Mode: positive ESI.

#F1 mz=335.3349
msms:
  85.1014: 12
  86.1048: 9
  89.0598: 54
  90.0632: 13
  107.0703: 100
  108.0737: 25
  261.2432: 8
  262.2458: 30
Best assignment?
Tentative composition C19H44NO3+. What was isolated is the M+1 isotope of that ion. tR 419 s.

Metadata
Source given for the study: environmental samples
Acquired on: Q Exactive
Extract: solid phase extraction (PPL), methanol
Material: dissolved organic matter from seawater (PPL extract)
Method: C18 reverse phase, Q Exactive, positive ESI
Study: Lab ETNP 2017 and 2018
Repository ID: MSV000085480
